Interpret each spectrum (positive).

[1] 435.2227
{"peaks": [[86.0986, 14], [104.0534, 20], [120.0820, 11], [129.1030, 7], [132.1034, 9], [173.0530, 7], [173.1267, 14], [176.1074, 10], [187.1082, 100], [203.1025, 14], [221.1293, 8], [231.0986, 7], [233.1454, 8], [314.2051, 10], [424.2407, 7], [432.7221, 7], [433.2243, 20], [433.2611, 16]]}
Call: Best ion formula, uncertain: C21H31N4O6+. Estimated probability 0.57. RT = 2.2 min.
Peak assignments: 231.0986 = C9H15N2O5+ | 221.1293 = C12H17N2O2+ | 203.1025 = C8H15N2O4+ | 187.1082 = C8H15N2O3+ | 176.1074 = C11H14NO+ | 129.1030 = C6H13N2O+ | 120.0820 = C8H10N+

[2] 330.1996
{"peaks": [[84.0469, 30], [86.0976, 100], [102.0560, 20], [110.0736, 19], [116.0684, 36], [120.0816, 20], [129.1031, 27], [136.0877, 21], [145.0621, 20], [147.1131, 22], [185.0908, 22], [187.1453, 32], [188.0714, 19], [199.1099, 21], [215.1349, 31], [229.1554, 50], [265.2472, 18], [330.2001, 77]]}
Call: Low-mass fragments fit 147.1131 C6H15N2O2+, 136.0877 C7H10N3+, 129.1031 C6H13N2O+, 120.0816 C8H10N+. Possible markers: 120.0816 (phenylalanine immonium). No formula scored well. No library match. RT = 2.3 min

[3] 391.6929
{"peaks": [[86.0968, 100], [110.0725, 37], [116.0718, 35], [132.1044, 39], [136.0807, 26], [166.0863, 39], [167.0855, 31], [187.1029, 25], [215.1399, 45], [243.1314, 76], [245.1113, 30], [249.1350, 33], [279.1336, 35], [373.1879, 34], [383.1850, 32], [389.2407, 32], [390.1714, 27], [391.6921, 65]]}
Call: Low-mass fragments fit 86.0968 C5H12N+. Possible markers: 86.0968 (leucine or isoleucine immonium). No formula scored well. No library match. RT = 2.5 min

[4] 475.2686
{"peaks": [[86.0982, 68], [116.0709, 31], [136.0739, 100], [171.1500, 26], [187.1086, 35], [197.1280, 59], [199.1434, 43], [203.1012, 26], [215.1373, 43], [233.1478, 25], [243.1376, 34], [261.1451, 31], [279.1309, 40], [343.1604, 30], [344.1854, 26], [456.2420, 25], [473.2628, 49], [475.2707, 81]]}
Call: Low-mass fragments fit 171.1500 C9H19N2O+, 116.0709 C5H10NO2+. No formula scored well. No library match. RT = 2.6 min

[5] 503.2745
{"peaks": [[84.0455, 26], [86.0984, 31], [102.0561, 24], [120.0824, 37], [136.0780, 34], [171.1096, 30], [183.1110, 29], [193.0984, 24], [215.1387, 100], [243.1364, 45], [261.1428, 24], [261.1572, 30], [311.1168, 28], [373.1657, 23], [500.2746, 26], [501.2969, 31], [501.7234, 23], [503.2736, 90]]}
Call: No formula scored well. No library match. RT = 2.7 min

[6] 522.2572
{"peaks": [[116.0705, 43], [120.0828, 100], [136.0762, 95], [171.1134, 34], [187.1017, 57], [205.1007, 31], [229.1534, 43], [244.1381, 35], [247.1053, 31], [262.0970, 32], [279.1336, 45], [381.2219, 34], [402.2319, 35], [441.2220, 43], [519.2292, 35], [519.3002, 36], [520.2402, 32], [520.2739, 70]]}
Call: Low-mass fragments fit 171.1134 C8H15N2O2+, 136.0762 C8H10NO+, 116.0705 C5H10NO2+. Possible markers: 136.0762 (tyrosine immonium). No formula scored well. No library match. RT = 2.7 min

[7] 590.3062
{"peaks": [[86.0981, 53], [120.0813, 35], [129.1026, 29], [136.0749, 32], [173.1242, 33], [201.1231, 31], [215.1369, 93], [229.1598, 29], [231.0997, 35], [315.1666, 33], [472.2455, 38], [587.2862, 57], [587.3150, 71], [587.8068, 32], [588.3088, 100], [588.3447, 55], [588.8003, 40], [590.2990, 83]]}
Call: Low-mass fragments fit 129.1026 C6H13N2O+, 120.0813 C8H10N+. Possible markers: 120.0813 (phenylalanine immonium). No formula scored well. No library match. RT = 2.9 min

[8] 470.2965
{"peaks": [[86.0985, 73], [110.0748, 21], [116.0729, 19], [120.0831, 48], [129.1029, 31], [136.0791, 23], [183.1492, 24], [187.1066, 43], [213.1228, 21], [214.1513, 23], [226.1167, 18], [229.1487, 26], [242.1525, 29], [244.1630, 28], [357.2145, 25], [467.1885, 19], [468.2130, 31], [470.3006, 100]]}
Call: Low-mass fragments fit 129.1029 C6H13N2O+. No formula scored well. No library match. RT = 2.9 min

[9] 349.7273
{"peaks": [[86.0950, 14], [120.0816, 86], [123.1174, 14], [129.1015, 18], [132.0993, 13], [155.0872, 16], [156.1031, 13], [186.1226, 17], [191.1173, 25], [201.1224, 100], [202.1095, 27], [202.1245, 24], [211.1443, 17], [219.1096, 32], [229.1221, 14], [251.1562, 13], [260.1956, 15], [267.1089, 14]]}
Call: Low-mass fragments fit 123.1174 C9H15+, 120.0816 C8H10N+. Possible markers: 120.0816 (phenylalanine immonium). No formula scored well. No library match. RT = 3.0 min

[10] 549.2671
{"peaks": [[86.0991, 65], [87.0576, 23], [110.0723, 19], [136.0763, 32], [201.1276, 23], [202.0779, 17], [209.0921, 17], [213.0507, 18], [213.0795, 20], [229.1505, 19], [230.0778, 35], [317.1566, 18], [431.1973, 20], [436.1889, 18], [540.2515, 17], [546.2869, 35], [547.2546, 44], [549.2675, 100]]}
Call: Low-mass fragments fit 136.0763 C8H10NO+. Possible markers: 136.0763 (tyrosine immonium). No formula scored well. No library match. RT = 3.0 min

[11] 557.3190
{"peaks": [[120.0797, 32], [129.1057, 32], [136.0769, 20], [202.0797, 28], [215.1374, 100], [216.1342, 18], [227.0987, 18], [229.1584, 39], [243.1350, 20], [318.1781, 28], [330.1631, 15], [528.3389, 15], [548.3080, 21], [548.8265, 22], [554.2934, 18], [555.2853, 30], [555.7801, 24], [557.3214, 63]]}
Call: No formula scored well. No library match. RT = 3.0 min

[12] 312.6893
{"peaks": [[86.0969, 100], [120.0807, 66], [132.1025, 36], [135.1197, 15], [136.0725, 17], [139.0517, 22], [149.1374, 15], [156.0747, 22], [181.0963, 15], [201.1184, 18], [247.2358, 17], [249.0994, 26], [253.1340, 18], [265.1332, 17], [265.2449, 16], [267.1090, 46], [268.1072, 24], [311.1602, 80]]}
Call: Low-mass fragments fit 86.0969 C5H12N+. Possible markers: 86.0969 (leucine or isoleucine immonium). No formula scored well. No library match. RT = 3.0 min

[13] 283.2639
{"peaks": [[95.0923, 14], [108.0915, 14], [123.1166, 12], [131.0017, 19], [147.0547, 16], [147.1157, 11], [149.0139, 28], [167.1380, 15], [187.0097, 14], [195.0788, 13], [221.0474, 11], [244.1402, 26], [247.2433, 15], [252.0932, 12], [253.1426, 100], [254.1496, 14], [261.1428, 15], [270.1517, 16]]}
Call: Neutral losses: 2 H2O to 247.2433. Low-mass fragments fit 123.1166 C9H15+. No formula scored well. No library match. RT = 6.3 min

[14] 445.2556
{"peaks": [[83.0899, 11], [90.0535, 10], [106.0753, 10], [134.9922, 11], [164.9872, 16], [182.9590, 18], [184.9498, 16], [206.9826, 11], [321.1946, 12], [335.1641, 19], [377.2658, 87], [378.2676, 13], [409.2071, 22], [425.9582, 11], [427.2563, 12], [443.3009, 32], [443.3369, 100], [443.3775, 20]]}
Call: Best ion formula, uncertain: C24H38NaO6+. Some main peaks are unassigned, so the spectrum may be mixed. RT = 9.3 min

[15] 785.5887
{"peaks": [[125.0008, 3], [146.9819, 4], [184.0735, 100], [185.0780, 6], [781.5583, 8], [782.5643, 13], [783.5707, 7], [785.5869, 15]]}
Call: Best ion formula, uncertain: C44H83NO8P+. The selected precursor is its M+1 isotope peak. Estimated probability 0.57. RT = 12.1 min

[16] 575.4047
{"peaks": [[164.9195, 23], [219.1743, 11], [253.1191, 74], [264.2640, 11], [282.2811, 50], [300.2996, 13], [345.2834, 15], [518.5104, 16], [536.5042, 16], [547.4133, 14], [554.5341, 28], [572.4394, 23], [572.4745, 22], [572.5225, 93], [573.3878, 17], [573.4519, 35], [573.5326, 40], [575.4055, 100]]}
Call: Neutral losses: CO to 547.4133. No formula scored well. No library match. RT = 12.9 min

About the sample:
Source: Mus musculus
Acquired on: maXis
Preparation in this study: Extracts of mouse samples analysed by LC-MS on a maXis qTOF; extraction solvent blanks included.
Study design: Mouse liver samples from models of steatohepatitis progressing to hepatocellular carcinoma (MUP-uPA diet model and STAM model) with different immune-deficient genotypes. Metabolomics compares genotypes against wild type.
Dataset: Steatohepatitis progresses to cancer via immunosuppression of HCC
Keywords: HCC, NAFLD, NASH
MassIVE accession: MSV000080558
